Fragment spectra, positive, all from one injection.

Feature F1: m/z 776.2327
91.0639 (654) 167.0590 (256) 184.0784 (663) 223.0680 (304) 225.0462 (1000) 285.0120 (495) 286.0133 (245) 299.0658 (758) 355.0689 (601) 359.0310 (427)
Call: Reads as siloxane background ion. Confidence 0.95. Retention time: 328 s.

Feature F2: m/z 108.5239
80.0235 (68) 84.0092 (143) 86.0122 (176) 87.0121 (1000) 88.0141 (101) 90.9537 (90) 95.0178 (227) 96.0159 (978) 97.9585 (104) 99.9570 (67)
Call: Not annotated. Retention time: 408 s.

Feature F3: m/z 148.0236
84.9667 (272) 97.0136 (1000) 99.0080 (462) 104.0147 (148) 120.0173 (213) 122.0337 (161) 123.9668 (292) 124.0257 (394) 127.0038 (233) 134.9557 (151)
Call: Ranked ion formulas (unconfirmed): C4H6NO5+ (score 0.08, explains 30%). Retention time: 401 s.

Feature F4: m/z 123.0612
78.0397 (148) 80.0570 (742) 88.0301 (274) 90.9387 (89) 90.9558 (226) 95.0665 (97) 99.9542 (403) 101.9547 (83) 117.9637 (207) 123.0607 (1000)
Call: Losses from the precursor: CO to 95.0665, HNCO to 80.0570, CH3NO to 78.0397. Retention time: 411 s.

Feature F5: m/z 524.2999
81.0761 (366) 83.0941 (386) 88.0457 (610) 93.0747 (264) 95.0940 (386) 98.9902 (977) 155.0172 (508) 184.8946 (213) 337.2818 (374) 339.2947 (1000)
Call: The ion is C24H47NO9P+. Retention time: 369 s.

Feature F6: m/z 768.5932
81.0759 (30) 86.1031 (341) 125.0050 (198) 184.0773 (1000) [C12H10NO+] 185.0800 (51)
Call: Probably PC O-36:4, C44H82NO7P, as [M+H]+. Confidence 0.76. Retention time: 370 s.

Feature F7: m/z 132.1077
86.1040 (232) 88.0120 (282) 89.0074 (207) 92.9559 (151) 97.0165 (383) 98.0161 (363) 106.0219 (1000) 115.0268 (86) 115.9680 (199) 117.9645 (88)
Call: Unknown. Retention time: 325 s.

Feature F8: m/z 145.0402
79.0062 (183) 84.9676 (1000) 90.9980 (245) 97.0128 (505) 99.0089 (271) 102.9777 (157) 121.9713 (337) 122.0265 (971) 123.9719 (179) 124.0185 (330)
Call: Unknown. Retention time: 398 s.

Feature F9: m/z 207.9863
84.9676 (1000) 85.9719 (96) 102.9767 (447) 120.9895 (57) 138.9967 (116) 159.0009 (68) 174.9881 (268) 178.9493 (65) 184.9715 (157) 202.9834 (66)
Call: Reads as inorganic or metal-containing ion. Confidence 0.80. Retention time: 399 s.

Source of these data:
Instrument: impact
Run details: run type: pooled QC; method: aqueous extract, LC-MS positive
Dataset: Leishmania major ear infection Apr 2017
